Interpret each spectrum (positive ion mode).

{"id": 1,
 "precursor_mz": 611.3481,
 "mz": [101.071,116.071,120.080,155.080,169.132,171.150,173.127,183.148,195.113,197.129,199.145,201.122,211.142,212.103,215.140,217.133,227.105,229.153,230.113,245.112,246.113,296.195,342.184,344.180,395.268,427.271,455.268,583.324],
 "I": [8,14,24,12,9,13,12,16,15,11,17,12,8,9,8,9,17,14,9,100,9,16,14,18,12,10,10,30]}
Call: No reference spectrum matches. No confident formula. Low-mass fragments fit 116.071 C5H10NO2+, 101.071 C4H9N2O+. Eluted at 234 s.

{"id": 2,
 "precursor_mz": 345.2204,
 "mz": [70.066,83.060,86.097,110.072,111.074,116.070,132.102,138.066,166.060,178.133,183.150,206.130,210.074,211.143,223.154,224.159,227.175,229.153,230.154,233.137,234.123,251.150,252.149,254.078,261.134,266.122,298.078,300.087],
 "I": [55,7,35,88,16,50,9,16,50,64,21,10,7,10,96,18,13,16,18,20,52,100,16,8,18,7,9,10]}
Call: Reads as magnesium adduct ion (MgC13H34N2O5Na+). Estimated probability 0.51. Eluted at 218 s.

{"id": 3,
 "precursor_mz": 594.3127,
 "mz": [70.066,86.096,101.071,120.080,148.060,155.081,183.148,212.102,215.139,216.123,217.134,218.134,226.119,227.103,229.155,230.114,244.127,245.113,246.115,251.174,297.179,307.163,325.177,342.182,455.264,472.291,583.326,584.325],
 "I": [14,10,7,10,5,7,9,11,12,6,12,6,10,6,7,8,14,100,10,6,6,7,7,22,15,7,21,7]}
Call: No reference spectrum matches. No confident formula. Low-mass fragments fit 120.080 C8H10N+, 101.071 C4H9N2O+, 86.096 C5H12N+, 70.066 C4H8N+. Eluted at 212 s.

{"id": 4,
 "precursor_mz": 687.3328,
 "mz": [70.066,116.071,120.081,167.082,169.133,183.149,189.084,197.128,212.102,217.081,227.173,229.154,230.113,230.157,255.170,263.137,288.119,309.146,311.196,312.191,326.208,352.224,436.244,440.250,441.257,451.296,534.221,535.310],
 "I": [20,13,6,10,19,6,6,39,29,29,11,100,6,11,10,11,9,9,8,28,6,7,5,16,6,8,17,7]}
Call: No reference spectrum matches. No confident formula. Low-mass fragments fit 120.081 C8H10N+, 116.071 C5H10NO2+, 70.066 C4H8N+. Eluted at 219 s.

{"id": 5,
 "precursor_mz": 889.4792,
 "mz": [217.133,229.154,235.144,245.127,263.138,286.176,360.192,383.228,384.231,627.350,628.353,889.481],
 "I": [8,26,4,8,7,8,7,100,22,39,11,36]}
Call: Tentatively CCC(C)C(NC(=O)C1CCCN1C(=O)CNC(=O)C1CCCN1C(=O)C(Cc1ccccc1)NC(=O)C1CCCN1C(=O)C(Cc1ccc(O)cc1)NC(=O)C(N)C(C)C)C(=O)O or a related isomer (C46H64N8O10, [M+H]+). Estimated probability 0.51. Eluted at 221 s.
Possible structures for C46H64N8O10 [M+H]+ (probability): CCC(C)C(NC(=O)C1CCCN1C(=O)CNC(=O)C1CCCN1C(=O)C(Cc1ccccc1)NC(=O)C1CCCN1C(=O)C(Cc1ccc(O)cc1)NC(=O)C(N)C(C)C)C(=O)O: 38%; something else: 62%
Assigned peaks: 217.133: C13H17N2O+; 229.154: C11H21N2O3+; 235.144: C13H19N2O2+; 263.138: C14H19N2O3+; 889.481: C46H65N8O10+ precursor

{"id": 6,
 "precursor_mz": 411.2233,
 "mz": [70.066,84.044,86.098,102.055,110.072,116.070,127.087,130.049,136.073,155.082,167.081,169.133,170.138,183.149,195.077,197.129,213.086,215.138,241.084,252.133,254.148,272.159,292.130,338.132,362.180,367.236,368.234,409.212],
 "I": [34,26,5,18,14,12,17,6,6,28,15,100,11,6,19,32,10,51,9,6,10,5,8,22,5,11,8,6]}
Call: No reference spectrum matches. No confident formula. Mass differences fit CO2 to 367.236. Low-mass fragments fit 127.087 C6H11N2O+, 116.070 C5H10NO2+, 102.055 C4H8NO2+, 84.044 C4H6NO+, 70.066 C4H8N+. Eluted at 210 s.

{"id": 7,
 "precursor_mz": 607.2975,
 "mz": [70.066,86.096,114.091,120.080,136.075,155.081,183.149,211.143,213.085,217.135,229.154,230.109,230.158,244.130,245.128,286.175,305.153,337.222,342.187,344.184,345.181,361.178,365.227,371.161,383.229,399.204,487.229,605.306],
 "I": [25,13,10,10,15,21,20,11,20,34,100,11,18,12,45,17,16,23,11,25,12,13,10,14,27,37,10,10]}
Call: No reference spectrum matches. No confident formula. Low-mass fragments fit 120.080 C8H10N+, 86.096 C5H12N+. Eluted at 239 s.

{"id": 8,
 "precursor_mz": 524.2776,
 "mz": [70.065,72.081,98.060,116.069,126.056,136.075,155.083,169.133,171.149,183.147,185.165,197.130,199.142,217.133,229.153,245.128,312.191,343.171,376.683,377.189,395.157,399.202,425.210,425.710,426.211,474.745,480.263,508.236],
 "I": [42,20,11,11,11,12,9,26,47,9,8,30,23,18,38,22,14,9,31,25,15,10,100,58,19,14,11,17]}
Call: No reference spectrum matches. No confident formula. Low-mass fragments fit 72.081 C4H10N+, 70.065 C4H8N+. Eluted at 214 s.

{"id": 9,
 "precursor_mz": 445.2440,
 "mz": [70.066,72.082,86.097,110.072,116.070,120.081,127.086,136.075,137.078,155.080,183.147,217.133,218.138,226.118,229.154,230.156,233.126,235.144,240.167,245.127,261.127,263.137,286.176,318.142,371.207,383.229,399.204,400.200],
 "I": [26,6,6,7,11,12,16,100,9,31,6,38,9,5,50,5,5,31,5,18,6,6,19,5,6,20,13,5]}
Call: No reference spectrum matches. No confident formula. Mass differences fit C2H6O to 399.204. Low-mass fragments fit 120.081 C8H10N+, 116.070 C5H10NO2+, 86.097 C5H12N+, 72.082 C4H10N+, 70.066 C4H8N+. Eluted at 216 s.

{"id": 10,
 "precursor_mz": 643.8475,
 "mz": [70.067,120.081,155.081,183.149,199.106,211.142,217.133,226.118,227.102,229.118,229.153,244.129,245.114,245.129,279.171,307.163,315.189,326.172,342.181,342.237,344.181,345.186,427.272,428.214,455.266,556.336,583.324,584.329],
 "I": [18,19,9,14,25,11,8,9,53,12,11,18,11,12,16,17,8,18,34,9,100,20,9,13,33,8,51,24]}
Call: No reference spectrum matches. No confident formula. Low-mass fragments fit 120.081 C8H10N+. Eluted at 221 s.

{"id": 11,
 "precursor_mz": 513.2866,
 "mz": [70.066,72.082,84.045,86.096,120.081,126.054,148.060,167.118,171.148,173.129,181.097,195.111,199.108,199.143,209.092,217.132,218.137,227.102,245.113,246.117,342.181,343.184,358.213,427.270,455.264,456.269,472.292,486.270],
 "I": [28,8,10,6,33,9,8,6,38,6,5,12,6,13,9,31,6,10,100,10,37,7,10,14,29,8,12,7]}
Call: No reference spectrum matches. No confident formula. Low-mass fragments fit 120.081 C8H10N+, 86.096 C5H12N+, 84.045 C4H6NO+, 72.082 C4H10N+, 70.066 C4H8N+. Eluted at 209 s.

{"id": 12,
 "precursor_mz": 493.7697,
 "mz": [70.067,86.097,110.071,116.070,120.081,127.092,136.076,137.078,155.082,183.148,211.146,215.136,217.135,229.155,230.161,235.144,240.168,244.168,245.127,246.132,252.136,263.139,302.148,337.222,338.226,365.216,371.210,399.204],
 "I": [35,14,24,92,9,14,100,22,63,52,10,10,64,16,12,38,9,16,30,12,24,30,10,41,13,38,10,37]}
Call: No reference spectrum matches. No confident formula. Low-mass fragments fit 120.081 C8H10N+, 116.070 C5H10NO2+, 86.097 C5H12N+. Eluted at 229 s.

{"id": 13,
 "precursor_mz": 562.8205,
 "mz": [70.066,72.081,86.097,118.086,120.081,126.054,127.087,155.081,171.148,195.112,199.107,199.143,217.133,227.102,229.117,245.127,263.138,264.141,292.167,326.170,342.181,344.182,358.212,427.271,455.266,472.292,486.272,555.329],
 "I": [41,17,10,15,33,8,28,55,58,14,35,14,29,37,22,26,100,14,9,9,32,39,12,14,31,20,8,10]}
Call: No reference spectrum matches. No confident formula. Low-mass fragments fit 120.081 C8H10N+, 118.086 C5H12NO2+, 86.097 C5H12N+, 72.081 C4H10N+, 70.066 C4H8N+. Eluted at 219 s.

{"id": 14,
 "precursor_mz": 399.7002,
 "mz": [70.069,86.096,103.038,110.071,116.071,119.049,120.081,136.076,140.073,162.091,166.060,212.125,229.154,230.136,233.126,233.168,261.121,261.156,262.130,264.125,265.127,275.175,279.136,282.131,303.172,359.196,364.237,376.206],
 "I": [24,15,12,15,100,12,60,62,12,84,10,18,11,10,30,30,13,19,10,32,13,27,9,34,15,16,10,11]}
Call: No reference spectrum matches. No confident formula. Low-mass fragments fit 120.081 C8H10N+, 116.071 C5H10NO2+, 103.038 C4H7O3+, 86.096 C5H12N+. Eluted at 244 s.

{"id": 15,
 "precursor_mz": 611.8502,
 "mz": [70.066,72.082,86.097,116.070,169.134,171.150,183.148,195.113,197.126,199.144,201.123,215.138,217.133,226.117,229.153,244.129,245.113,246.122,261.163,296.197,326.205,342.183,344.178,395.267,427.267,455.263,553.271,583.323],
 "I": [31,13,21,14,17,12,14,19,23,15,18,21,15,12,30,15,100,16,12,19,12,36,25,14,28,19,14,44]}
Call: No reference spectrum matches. No confident formula. Low-mass fragments fit 171.150 C9H19N2O+, 116.070 C5H10NO2+, 86.097 C5H12N+, 72.082 C4H10N+, 70.066 C4H8N+. Eluted at 233 s.

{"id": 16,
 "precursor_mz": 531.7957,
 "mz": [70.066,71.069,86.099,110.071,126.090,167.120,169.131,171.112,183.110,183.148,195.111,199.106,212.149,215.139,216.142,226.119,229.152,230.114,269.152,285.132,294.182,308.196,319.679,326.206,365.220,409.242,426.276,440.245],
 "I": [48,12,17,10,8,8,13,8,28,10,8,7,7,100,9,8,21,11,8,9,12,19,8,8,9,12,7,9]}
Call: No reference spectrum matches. No confident formula. Low-mass fragments fit 70.066 C4H8N+. Eluted at 228 s.

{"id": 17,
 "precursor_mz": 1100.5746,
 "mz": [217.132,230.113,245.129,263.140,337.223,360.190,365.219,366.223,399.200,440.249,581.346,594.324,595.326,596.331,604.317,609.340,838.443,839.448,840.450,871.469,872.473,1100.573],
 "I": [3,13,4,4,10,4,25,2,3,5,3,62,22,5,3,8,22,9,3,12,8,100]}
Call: Composition C55H78N11O13+; not identified further. Estimated probability 0.98. Eluted at 217 s.
Assigned peaks: 217.132: C13H17N2O+; 245.129: C14H17N2O2+; 263.140: C14H19N2O3+; 1100.573: C55H78N11O13+ precursor

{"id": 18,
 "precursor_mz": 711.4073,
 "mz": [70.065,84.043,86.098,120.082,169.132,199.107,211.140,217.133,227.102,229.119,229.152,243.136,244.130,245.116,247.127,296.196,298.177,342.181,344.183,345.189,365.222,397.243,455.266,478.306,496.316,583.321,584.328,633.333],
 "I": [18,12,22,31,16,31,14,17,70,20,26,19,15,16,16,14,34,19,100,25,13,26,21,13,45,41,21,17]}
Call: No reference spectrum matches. No confident formula. Low-mass fragments fit 120.082 C8H10N+, 70.065 C4H8N+. Eluted at 243 s.

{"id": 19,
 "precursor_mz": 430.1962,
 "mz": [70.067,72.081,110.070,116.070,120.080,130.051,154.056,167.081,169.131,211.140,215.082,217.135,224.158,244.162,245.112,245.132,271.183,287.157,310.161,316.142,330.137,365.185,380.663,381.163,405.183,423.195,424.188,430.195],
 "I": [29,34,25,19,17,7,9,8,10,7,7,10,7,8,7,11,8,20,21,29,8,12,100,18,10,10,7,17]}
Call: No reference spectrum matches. No confident formula. Low-mass fragments fit 116.070 C5H10NO2+, 72.081 C4H10N+. Eluted at 210 s.

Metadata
Instrument: impact
Time: 72 h
Setting: static 24-well plate, 37 C
Run type: medium control
Medium: LB
Title: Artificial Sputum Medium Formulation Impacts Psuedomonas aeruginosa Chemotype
